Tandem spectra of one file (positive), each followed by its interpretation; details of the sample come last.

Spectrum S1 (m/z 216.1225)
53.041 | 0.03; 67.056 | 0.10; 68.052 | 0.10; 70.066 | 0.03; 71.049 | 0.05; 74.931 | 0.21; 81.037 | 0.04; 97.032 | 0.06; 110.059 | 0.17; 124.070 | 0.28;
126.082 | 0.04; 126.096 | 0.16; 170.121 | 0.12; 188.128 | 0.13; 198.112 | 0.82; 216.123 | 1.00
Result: The ion is C10H18NO4+. Eluted at 1514 s.

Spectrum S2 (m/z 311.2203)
55.058 | 0.03; 67.055 | 0.03; 81.068 | 0.04; 181.133 | 0.05; 190.994 | 0.22; 191.008 | 0.06; 207.038 | 0.09; 209.117 | 1.00 [C12H17O3+]; 221.091 | 0.18; 239.169 | 0.13
Result: Best ion formula, uncertain: C18H31O4+. Confidence 0.58. Eluted at 1516 s.
Candidates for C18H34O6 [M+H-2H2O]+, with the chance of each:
- 0.13 Sorbitan monolaurate, CCCCCCCCCCCC(=O)OCC(O)C1OCC(O)C1O
- 0.87 none of these

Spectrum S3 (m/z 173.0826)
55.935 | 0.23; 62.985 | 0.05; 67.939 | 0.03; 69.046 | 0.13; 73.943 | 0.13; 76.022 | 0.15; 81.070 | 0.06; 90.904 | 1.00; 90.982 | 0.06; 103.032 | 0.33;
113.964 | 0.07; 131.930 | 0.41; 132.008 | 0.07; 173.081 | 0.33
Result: By mass alone: 81.070 C6H9+, 69.046 C3H5N2+. Eluted at 1518 s.

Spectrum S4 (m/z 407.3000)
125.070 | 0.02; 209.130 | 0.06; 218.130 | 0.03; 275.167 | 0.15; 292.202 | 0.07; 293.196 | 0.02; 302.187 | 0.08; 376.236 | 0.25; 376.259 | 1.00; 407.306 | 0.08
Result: Neutral losses: CH5N to 376.259. Ranked ion formulas (unconfirmed): C22H39N4O3+, score 0.16. Eluted at 1505 s.

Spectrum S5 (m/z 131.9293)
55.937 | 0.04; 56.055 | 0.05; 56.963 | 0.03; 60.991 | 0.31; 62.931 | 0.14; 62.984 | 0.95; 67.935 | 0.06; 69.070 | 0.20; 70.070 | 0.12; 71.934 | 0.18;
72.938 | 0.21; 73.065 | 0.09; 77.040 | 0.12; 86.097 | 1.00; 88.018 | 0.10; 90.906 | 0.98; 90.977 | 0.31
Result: Likely inorganic or metal-containing ion. Confidence 0.80. Eluted at 1501 s.

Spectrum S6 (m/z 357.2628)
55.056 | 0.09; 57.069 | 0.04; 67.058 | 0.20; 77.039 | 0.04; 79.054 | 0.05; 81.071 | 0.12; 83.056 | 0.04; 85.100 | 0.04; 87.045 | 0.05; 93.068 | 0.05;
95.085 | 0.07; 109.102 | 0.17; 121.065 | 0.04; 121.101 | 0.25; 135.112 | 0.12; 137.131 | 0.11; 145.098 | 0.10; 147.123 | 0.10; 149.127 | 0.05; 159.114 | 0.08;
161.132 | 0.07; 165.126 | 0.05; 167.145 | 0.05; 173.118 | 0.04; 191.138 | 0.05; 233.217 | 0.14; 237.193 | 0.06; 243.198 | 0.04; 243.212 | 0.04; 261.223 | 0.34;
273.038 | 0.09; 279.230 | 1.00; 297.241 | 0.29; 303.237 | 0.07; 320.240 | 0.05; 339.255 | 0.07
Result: Best ion formula, uncertain: C20H37O5+. This scan alone may not settle the call. Eluted at 1498 s.

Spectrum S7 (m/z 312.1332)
84.959 | 0.04; 140.051 | 0.29 [C10H6N+]; 167.061 | 1.00 [C11H7N2+]; 181.078 | 0.04; 185.069 | 0.02; 194.073 | 0.05; 195.047 | 0.03; 195.060 | 0.08; 221.089 | 0.05; 248.119 | 0.03;
266.131 | 0.74 [C16H16N3O+]
Result: [M+H]+ of C17H17N3O3; a weak lead is CC(C)C(NC(=O)c1cc2c(cn1)[nH]c1ccccc12)C(=O)O or something close to it. Confidence 0.52. Eluted at 1510 s.
Candidates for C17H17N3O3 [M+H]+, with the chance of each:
- 0.38 CC(C)C(NC(=O)c1cc2c(cn1)[nH]c1ccccc12)C(=O)O
- 0.62 none of these

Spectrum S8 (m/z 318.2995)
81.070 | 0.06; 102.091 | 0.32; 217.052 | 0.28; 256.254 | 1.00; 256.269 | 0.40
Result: Best ion formula, uncertain: C18H40NO3+. Eluted at 1510 s.

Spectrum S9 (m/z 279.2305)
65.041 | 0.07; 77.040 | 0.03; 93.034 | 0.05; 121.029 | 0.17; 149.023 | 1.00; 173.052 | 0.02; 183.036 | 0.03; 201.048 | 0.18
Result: Best ion formula, uncertain: C18H31O2+. The call may need more than this one scan. Some main peaks are unassigned, so the spectrum may be mixed. Eluted at 1499 s.

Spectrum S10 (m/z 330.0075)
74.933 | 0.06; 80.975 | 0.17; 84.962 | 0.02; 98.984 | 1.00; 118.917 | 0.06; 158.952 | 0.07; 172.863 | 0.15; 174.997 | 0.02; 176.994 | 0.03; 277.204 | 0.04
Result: Likely inorganic or metal-containing ion. Confidence 0.80. Eluted at 1500 s.

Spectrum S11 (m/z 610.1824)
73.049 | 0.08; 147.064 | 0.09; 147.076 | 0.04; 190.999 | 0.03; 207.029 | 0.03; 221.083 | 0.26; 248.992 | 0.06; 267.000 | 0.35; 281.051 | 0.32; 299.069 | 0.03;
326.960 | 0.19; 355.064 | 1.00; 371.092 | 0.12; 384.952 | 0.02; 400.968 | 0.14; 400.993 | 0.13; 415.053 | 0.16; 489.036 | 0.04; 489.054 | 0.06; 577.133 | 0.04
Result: Likely siloxane background ion. Confidence 0.95. Eluted at 1514 s.

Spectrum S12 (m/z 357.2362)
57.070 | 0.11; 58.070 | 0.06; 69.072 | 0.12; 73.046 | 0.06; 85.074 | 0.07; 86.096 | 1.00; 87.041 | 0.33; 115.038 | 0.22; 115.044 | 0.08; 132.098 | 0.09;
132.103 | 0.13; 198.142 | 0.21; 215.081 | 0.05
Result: By mass alone: 86.096 C5H12N+, 57.070 C4H9+. Commonly read as 86.096 (leucine or isoleucine immonium), though other structures fit. Eluted at 1516 s.

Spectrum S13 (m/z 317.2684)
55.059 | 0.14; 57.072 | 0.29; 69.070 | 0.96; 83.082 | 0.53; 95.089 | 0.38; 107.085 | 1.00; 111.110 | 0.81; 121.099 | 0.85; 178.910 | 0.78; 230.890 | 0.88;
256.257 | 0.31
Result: Ion C18H37O4+, likely [M+H]+ of C18H36O4; structure open. Eluted at 1511 s.

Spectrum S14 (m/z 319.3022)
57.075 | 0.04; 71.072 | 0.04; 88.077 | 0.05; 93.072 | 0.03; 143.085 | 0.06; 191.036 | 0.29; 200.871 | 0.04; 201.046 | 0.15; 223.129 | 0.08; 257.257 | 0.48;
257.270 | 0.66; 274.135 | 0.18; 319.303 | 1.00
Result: By mass alone: 88.077 C4H10NO+. Eluted at 1507 s.

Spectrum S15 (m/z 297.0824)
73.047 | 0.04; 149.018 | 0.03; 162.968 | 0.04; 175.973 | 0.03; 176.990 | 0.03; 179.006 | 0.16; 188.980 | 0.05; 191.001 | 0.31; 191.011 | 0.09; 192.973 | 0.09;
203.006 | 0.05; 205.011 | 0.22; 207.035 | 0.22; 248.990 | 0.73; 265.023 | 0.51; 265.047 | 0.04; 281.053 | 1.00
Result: Likely siloxane background ion. Confidence 0.95. Eluted at 1514 s.

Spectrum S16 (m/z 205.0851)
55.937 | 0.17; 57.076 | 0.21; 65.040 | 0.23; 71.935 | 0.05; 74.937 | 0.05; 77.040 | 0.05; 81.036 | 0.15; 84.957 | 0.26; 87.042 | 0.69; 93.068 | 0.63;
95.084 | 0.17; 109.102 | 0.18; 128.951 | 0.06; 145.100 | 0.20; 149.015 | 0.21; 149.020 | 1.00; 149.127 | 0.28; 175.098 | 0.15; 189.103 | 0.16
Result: Best ion formula, uncertain: C12H13O3+. Some main peaks are unassigned, so the spectrum may be mixed. Eluted at 1503 s.

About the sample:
Source given for the study: vinegar
Acquired on: Agilent 5977B,  TripleTOF5600
This injection: material: commercial vinegar
Project: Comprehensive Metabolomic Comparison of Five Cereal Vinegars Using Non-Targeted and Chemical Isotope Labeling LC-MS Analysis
Tags: GC-MS, LC-MS
